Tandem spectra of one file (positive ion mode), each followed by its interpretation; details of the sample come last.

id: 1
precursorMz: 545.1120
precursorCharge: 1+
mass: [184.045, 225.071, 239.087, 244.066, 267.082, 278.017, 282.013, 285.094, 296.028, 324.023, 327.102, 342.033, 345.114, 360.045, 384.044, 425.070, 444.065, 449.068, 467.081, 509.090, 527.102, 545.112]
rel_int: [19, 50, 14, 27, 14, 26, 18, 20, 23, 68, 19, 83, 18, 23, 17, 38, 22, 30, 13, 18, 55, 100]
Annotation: Mass differences fit H2O to 527.102, 2 H2O to 509.090, C8H13NO5 to 342.033. Formula candidates: C27H21N4O7S+, score 0.18. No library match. Retention 1.8 min.

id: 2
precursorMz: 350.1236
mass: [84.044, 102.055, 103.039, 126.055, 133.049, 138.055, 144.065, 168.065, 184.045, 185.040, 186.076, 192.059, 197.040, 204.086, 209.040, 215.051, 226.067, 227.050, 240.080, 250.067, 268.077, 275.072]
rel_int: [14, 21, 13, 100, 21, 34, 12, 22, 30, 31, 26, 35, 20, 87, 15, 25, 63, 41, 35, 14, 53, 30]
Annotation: Fragments with one fitting formula: 168.065 C8H10NO3+, 144.065 C6H10NO3+, 138.055 C7H8NO2+, 133.049 C5H9O4+, 126.055 C6H8NO2+, 103.039 C4H7O3+, 102.055 C4H8NO2+, 84.044 C4H6NO+. Formula: undetermined. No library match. Retention 1.9 min.

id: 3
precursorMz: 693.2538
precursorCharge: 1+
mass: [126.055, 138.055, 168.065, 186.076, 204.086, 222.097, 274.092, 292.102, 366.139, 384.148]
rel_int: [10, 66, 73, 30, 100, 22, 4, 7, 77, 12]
label: ["C6H8NO2+", "C7H8NO2+", "C8H10NO3+", "C8H12NO4+", "C8H14NO5+", "C8H16NO6+", "C11H16NO7+", "C11H18NO8+", "C14H24NO10+", "C14H26NO11+"]
Annotation: Tentative composition C25H45N2O20+. Estimated probability 0.67. Retention 1.8 min.

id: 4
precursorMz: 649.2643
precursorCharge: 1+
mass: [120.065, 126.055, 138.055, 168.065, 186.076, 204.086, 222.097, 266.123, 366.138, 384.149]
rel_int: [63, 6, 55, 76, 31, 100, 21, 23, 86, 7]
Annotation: Fragments with one fitting formula: 168.065 C8H10NO3+, 138.055 C7H8NO2+, 126.055 C6H8NO2+, 120.065 C4H10NO3+. Formula: undetermined. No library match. Retention 1.8 min.

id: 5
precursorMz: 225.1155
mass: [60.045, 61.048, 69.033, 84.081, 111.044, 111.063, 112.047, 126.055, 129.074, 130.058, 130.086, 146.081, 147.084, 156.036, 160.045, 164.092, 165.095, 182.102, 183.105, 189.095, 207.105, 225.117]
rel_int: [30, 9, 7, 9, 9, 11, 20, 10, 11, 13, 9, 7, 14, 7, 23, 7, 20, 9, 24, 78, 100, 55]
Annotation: The ion is C8H18NO6+. The selected precursor is its M+1 isotope peak. Retention 1.9 min.

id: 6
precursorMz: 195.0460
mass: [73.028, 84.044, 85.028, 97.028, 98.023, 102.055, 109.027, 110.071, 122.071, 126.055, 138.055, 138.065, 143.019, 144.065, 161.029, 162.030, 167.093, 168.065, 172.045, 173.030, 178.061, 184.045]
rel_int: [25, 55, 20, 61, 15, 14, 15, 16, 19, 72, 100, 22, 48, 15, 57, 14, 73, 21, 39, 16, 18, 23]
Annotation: Fragments with one fitting formula: 122.071 C6H8N3+, 97.028 C5H5O2+, 85.028 C4H5O2+. Formula: undetermined. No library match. Retention 1.8 min.

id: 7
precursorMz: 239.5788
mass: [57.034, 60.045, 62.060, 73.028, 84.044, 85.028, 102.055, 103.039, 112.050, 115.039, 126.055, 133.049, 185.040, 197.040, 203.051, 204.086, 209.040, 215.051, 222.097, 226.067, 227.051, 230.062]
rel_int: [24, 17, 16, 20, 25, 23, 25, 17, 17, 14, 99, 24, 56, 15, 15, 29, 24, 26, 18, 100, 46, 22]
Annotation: Formula: undetermined. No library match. Retention 1.9 min.

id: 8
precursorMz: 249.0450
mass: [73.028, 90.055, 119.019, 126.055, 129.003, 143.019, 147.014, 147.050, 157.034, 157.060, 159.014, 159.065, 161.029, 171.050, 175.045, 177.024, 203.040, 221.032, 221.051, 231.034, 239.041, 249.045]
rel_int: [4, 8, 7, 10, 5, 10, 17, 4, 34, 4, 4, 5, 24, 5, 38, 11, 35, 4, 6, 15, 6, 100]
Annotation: Mass differences fit H2O to 231.034, CO to 221.051, CH2O2 to 203.040, C2H2O3 to 175.045. Formula: undetermined. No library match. Retention 1.9 min.

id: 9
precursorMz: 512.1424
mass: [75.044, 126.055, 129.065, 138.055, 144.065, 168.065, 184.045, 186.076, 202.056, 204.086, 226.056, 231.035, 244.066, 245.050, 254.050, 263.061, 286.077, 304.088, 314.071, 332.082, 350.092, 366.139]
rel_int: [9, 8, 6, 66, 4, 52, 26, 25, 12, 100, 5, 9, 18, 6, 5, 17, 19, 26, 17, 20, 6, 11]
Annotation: Fragments with one fitting formula: 168.065 C8H10NO3+, 138.055 C7H8NO2+, 129.065 C5H9N2O2+, 126.055 C6H8NO2+, 75.044 C3H7O2+. Formula candidates: C19H30NO13S+, score 0.37. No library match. Retention 1.8 min.

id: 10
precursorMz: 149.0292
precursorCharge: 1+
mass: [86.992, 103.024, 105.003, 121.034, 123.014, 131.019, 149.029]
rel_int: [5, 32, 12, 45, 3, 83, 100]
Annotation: Probably not a sample metabolite as such: magnesium adduct ion, MgC3H9O5+. Estimated probability 0.51. Retention 1.9 min.

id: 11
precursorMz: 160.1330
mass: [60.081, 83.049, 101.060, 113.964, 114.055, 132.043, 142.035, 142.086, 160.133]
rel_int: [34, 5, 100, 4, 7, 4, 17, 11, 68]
label: ["C3H10N+ loss of C5H8O2", "C5H7O+ loss of C3H11NO", "C5H9O2+ loss of C3H9N", null, null, null, null, null, "C8H18NO2+ (precursor)"]
Annotation: Tentative composition C8H18NO2+. This spectrum alone may not be enough to confirm it. Estimated probability 0.84. Retention 1.8 min.

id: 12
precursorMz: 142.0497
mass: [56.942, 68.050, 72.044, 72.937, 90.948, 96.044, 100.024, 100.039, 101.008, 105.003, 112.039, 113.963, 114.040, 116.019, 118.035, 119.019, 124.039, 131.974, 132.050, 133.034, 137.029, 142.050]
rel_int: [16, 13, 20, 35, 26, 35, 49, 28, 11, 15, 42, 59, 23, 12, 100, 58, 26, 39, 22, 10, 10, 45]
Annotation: Tentative composition C6H8NO3+. Some main peaks are unassigned, so the spectrum may be mixed. Retention 1.9 min.

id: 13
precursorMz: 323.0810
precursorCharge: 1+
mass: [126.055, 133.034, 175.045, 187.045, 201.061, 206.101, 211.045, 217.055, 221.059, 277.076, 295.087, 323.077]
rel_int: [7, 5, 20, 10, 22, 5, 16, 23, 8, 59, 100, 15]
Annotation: Mass differences fit CO to 295.087, CH2O2 to 277.076. Fragments with one fitting formula: 126.055 C6H8NO2+. Formula: undetermined. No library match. Retention 1.9 min.

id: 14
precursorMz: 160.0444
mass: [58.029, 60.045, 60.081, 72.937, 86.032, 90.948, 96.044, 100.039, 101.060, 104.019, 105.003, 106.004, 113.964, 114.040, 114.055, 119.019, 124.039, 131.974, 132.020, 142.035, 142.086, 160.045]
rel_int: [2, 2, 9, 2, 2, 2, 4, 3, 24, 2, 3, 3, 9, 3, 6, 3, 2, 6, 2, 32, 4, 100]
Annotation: Mass differences fit H2O to 142.035. Fragments with one fitting formula: 114.055 C5H8NO2+, 101.060 C5H9O2+, 100.039 C4H6NO2+, 96.044 C5H6NO+, 60.045 C2H6NO+, 58.029 C2H4NO+. Formula: undetermined. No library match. Retention 1.9 min.

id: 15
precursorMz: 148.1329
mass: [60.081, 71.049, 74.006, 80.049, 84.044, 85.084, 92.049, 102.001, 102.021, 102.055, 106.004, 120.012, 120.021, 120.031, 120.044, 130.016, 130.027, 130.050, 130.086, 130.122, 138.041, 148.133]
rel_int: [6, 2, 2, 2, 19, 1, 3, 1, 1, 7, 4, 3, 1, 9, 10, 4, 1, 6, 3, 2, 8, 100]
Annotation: Tentative composition C7H18NO2+. Retention 1.8 min.

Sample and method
Organism: Homo sapiens
Preparation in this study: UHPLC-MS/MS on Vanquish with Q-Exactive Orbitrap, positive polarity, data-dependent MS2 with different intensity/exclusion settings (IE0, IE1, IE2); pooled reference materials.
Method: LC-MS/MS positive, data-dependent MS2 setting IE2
Material: meconium
Title: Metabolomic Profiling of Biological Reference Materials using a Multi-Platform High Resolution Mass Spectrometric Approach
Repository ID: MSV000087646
